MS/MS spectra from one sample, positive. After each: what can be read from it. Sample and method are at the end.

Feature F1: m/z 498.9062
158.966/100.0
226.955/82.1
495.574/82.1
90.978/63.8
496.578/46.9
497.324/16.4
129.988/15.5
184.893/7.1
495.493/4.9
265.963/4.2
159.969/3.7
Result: Reads as inorganic or metal-containing ion. RT 10.7 min.

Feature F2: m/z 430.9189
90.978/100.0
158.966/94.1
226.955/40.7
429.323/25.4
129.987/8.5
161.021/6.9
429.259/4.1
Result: Likely salt cluster ion: C6H6O12Na7+. RT 10.7 min.

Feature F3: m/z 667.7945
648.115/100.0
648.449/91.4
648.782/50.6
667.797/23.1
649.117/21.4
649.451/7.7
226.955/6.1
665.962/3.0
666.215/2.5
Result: Reads as inorganic or metal-containing ion. A better scan would help confirm this. RT 11.1 min.

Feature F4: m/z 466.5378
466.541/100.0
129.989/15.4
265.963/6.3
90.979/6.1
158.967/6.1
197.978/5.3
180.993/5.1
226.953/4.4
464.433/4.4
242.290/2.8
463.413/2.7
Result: Reads as inorganic or metal-containing ion. RT 11.1 min.

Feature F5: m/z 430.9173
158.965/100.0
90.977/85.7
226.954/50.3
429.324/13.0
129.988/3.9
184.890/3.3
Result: Likely salt cluster ion: C6H6O12Na7+. RT 11.3 min.

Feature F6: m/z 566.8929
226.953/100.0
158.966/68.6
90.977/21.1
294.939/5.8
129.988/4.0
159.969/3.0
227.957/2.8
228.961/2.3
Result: Reads as inorganic or metal-containing ion. RT 11.4 min.

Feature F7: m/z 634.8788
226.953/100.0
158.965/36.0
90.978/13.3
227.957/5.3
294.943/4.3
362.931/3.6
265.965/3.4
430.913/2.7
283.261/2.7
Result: Reads as inorganic or metal-containing ion. RT 11.4 min.

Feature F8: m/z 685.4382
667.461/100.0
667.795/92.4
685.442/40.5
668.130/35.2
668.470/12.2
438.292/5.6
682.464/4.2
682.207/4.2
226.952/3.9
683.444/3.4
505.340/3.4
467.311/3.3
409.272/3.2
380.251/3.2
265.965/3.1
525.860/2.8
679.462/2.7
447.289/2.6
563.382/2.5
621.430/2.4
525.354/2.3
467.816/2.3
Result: Ion formula probably C42H63NaO4P+. Another ion of the same compound would help confirm this. Much of the strong signal is not assigned to this ion. RT 11.4 min.

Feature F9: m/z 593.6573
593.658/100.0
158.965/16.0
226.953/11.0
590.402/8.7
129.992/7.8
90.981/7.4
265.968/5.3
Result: Reads as inorganic or metal-containing ion. RT 11.6 min.

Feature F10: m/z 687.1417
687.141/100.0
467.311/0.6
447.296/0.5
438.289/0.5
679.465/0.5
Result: Reads as inorganic or metal-containing ion. A better scan would help confirm this. RT 11.6 min.

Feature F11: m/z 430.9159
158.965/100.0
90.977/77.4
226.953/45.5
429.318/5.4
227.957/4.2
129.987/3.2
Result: Reads as inorganic or metal-containing ion. RT 11.8 min.

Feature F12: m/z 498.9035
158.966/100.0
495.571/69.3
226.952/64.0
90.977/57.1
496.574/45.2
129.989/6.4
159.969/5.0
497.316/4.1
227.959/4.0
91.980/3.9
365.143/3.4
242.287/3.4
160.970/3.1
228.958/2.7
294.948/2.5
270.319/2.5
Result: Reads as inorganic or metal-containing ion. RT 11.9 min.

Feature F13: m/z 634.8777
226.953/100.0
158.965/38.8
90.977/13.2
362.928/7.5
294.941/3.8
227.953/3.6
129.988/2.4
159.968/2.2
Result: Reads as inorganic or metal-containing ion. RT 11.9 min.

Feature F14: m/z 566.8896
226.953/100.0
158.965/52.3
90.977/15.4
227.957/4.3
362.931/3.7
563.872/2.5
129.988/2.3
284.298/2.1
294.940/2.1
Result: Reads as inorganic or metal-containing ion. RT 12.0 min.

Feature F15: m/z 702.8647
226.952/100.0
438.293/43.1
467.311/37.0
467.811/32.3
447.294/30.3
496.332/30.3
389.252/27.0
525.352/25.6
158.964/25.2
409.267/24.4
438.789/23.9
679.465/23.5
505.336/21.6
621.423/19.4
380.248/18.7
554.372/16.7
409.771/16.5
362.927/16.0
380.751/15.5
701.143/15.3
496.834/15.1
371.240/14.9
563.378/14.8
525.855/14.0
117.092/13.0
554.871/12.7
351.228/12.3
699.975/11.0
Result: Likely salt cluster ion: C7H14O21P2Na9+. A better scan would help confirm this. RT 12.0 min.

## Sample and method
Source: Homo sapiens
Instrument: impact
Material: feces
Method: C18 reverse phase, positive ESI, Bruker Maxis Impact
Clinical group: healthy
Extract: methanol-water (1:1)
Project: SEED Grants - - Fecal
Accession: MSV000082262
